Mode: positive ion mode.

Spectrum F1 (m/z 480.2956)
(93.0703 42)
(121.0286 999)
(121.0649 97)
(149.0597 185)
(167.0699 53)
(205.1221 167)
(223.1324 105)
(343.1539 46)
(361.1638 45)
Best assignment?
Tentative composition C26H42NO7+. Retention time: 7.8 min.
Peak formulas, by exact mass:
  93.0703 C7H9+
  121.0286 C7H5O2+
  121.0649 C8H9O+
  149.0597 C9H9O2+
  167.0699 C9H11O3+
  205.1221 C13H17O2+
  223.1324 C13H19O3+

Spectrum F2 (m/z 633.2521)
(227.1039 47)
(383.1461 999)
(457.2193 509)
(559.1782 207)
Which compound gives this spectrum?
Tentative composition C30H42NaO13+. Retention time: 7.0 min.
Peak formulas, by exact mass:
  227.1039 C13H16NaO2+
  383.1461 C20H24NaO6+
  457.2193 C24H34NaO7+
  559.1782 C26H32NaO12+ (loss of C4H10O)

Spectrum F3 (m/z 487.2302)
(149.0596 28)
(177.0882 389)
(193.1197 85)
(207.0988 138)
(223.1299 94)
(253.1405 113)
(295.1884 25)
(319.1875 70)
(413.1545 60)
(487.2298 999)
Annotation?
Tentative composition C25H36NaO8+. This scan alone may not settle the call. Retention time: 7.8 min.
Peak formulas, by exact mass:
  149.0596 C9H9O2+
  177.0882 C9H14NaO2+
  193.1197 C10H18NaO2+
  207.0988 C10H16NaO3+
  223.1299 C11H20NaO3+
  253.1405 C12H22NaO4+
  295.1884 C15H28NaO4+
  319.1875 C17H28NaO4+
  487.2298 precursor

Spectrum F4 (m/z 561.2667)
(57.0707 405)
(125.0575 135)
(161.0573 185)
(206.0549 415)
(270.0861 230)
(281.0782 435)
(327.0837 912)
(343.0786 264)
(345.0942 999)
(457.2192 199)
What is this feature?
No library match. Formula candidates: C28H42NaO10+, score 0.25. Small ions: 57.0707 C4H9+. Retention time: 7.8 min.

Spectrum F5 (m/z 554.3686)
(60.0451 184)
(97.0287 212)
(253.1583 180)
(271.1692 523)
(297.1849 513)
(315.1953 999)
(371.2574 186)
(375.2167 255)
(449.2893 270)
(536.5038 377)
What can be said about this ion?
Tentative composition C28H53NNaO8+. Another ion of the same compound would help confirm this. Retention time: 8.2 min.
Peak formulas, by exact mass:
  60.0451 C2H6NO+
  97.0287 C5H5O2+
  253.1583 C18H21O+
  271.1692 C18H23O2+
  297.1849 C20H25O2+

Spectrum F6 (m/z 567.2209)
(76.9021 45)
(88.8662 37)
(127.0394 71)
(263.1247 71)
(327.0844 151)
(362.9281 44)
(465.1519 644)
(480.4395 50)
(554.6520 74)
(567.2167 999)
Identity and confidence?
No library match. Formula candidates: C29H36NaO10+, score 0.36. Small ions: 127.0394 C6H7O3+. Retention time: 6.8 min.

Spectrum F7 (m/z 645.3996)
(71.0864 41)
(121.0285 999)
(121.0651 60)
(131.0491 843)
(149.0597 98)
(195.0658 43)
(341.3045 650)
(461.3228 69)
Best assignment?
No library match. Formula candidates: C37H57O9+, score 0.74. The first would be C37H56O9 as [M+H]+. If C37H57O9+: main product ions: 341.3045 C21H41O3+, 195.0658 C10H11O4+, 149.0597 C9H9O2+, 131.0491 C9H7O+, 121.0651 C8H9O+, 121.0285 C7H5O2+, 71.0864 C5H11+. Retention time: 7.9 min.

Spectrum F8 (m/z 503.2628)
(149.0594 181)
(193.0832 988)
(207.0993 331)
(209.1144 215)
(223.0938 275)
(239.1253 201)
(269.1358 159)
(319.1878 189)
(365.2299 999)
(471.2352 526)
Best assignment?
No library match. Formula candidates: C26H40NaO8+, score 0.12. Losses from the precursor: CH4O to 471.2352. Retention time: 8.0 min.

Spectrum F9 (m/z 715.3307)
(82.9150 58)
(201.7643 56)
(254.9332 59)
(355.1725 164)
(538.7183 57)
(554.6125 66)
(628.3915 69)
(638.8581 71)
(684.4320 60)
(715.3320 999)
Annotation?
Tentative composition C36H52NaO13+. This scan alone may not settle the call. Retention time: 6.6 min.

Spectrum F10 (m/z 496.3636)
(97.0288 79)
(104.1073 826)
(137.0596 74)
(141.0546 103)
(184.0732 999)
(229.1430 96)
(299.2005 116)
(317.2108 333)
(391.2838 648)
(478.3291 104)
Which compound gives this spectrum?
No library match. Formula: undetermined. Small ions: 104.1073 C5H14NO+, 97.0288 C5H5O2+. Commonly read as 104.1073 (choline), though other structures fit. Retention time: 8.4 min.

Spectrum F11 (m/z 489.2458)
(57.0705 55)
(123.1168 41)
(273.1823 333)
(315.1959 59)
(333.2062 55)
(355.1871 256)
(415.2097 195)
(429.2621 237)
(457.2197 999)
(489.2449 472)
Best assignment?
Tentative composition C25H38NaO8+. Retention time: 7.7 min.
Peak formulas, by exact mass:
  57.0705 C4H9+
  123.1168 C9H15+
  273.1823 C16H26NaO2+
  315.1959 C20H27O3+
  333.2062 C20H29O4+
  355.1871 C20H28NaO4+
  415.2097 C22H32NaO6+ (loss of C3H6O2)
  457.2197 C24H34NaO7+ (loss of CH4O)
  489.2449 precursor

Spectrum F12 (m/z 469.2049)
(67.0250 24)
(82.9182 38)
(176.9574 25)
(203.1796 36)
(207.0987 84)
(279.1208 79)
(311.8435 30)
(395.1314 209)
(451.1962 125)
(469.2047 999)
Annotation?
Likely formula C21H34O10 ([M+Na]+, ion C21H34NaO10+). Retention time: 7.1 min.
Peak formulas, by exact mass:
  203.1796 C15H23+
  207.0987 C10H16NaO3+
  279.1208 C13H20NaO5+
  395.1314 C17H24NaO9+ (loss of C4H10O)
  451.1962 C21H32NaO9+ (loss of H2O)
  469.2047 precursor

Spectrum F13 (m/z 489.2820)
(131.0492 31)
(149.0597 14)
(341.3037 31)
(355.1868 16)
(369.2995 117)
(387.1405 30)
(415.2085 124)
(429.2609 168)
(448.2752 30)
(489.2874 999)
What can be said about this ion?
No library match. Formula candidates: C26H42NaO7+, score 0.13. Losses from the precursor: C2H4O2 to 429.2609. Retention time: 7.9 min.

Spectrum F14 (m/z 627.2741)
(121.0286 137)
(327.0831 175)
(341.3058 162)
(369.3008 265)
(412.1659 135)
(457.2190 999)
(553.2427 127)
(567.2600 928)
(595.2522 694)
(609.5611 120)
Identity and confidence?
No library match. Formula: undetermined. Retention time: 7.9 min.

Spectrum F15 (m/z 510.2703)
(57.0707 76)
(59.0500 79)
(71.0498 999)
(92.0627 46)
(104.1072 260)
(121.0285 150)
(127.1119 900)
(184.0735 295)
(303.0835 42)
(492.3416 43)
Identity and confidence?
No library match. Formula candidates: C26H40NO9+, score 0.74. If C26H40NO9+: peaks explained: 127.1119 C8H15O+, 121.0285 C7H5O2+, 71.0498 C4H7O+, 59.0500 C3H7O+, 57.0707 C4H9+. Retention time: 7.3 min.

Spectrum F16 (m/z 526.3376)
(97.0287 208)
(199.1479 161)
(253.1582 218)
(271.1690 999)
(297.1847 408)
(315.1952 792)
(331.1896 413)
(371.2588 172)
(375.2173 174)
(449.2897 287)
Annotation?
Tentative composition C28H48NO8+. Retention time: 8.2 min.
Peak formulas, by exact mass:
  97.0287 C5H5O2+
  199.1479 C15H19+
  253.1582 C18H21O+
  271.1690 C18H23O2+
  449.2897 C26H41O6+ (loss of C2H7NO2)

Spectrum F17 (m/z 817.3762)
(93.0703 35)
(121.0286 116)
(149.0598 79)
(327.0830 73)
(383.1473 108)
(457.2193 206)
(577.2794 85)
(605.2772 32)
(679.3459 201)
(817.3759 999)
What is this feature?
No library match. Formula: undetermined. Small ions: 93.0703 C7H9+. Retention time: 7.8 min.

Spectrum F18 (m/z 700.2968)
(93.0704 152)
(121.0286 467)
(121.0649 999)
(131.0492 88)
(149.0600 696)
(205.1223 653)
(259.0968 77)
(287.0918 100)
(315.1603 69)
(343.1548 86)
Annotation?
Likely formula C36H42O13 ([M+NH4]+, ion C36H46NO13+). Another ion of the same compound would help confirm this. Retention time: 6.6 min.
Peak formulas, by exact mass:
  93.0704 C7H9+
  121.0286 C7H5O2+
  121.0649 C8H9O+
  131.0492 C9H7O+
  149.0600 C9H9O2+
  205.1223 C13H17O2+
  259.0968 C15H15O4+
  287.0918 C16H15O5+
  315.1603 C19H23O4+
  343.1548 C20H23O5+

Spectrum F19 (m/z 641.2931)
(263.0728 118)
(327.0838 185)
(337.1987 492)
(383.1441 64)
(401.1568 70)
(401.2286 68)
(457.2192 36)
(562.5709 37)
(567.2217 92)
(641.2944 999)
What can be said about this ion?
Tentative composition C33H46NaO11+. Retention time: 7.2 min.
Peak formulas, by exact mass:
  263.0728 C8H16NaO8+
  327.0838 C16H16NaO6+
  337.1987 C17H30NaO5+
  401.1568 C20H26NaO7+
  401.2286 C22H34NaO5+
  457.2192 C24H34NaO7+
  567.2217 C29H36NaO10+ (loss of C4H10O)
  641.2944 precursor

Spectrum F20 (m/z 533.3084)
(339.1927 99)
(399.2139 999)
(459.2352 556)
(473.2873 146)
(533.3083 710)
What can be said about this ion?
Tentative composition C28H46NaO8+. Retention time: 8.3 min.
Peak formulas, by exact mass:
  339.1927 C20H28NaO3+
  399.2139 C22H32NaO5+
  459.2352 C24H36NaO7+ (loss of C4H10O)
  473.2873 C26H42NaO6+ (loss of C2H4O2)
  533.3083 precursor

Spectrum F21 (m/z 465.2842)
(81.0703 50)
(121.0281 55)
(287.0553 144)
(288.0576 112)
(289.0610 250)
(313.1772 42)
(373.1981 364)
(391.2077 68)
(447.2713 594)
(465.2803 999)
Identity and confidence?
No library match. Formula: undetermined. Small ions: 81.0703 C6H9+. Retention time: 7.8 min.

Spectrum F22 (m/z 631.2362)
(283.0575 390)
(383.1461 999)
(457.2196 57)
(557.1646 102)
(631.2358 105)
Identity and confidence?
Tentative composition C30H40NaO13+. Retention time: 6.8 min.
Peak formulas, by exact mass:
  283.0575 C14H12NaO5+
  383.1461 C20H24NaO6+
  457.2196 C24H34NaO7+
  557.1646 C26H30NaO12+ (loss of C4H10O)
  631.2358 precursor

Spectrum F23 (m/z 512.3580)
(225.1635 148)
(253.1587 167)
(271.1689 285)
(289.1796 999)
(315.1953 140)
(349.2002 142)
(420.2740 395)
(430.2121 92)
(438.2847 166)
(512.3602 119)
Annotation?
Tentative composition C28H50NO7+. This scan alone may not settle the call. Much of the strong signal is not assigned to this ion. Retention time: 8.1 min.

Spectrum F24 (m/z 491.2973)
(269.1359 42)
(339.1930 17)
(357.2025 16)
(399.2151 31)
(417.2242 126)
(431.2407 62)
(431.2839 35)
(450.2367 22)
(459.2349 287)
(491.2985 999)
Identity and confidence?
Tentative composition C26H44NaO7+. Retention time: 7.9 min.

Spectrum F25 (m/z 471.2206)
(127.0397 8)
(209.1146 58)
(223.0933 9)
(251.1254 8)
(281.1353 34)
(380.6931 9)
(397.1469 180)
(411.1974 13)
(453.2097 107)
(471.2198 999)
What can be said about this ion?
Tentative composition C21H36NaO10+. Retention time: 7.3 min.
Peak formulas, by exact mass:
  127.0397 C6H7O3+
  209.1146 C10H18NaO3+
  223.0933 C10H16NaO4+
  251.1254 C12H20NaO4+
  281.1353 C13H22NaO5+
  397.1469 C17H26NaO9+ (loss of C4H10O)
  411.1974 C19H32NaO8+ (loss of C2H4O2)
  453.2097 C21H34NaO9+ (loss of H2O)
  471.2198 precursor
Structure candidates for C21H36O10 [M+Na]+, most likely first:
  CC(C)(O)C1CCC(O)(COC2OC(CO)C(O)C(O)C2O)C2CC(=O)C(C)(O)C2C1, p=0.18
  none of these, p=0.82

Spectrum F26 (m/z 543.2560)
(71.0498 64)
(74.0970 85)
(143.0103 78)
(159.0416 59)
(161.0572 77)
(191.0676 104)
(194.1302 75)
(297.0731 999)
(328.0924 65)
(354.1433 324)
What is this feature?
Tentative composition C28H40NaO9+. Retention time: 8.1 min.
Peak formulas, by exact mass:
  71.0498 C4H7O+
  143.0103 C7H4NaO2+
  159.0416 C8H8NaO2+
  161.0572 C8H10NaO2+
  191.0676 C9H12NaO3+
  297.0731 C15H14NaO5+
  354.1433 C19H23NaO5+•

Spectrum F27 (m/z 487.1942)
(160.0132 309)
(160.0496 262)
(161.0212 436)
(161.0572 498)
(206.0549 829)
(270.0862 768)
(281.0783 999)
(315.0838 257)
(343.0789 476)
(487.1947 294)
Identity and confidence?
Likely formula C24H32O9 ([M+Na]+, ion C24H32NaO9+). Retention time: 7.2 min.
Peak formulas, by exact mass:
  160.0132 C7H5NaO3+•
  160.0496 C8H9NaO2+•
  161.0212 C7H6NaO3+
  161.0572 C8H10NaO2+
  206.0549 C9H11NaO4+•
  270.0862 C14H15NaO4+•
  281.0783 C15H14NaO4+
  315.0838 C15H16NaO6+
  343.0789 C16H16NaO7+
  487.1947 precursor

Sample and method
Source: Vitex agnus-castus
Mass spectrometer: Orbitrap Fusion
Setting: botanical garden, adult live plants
Material: leaf
Project: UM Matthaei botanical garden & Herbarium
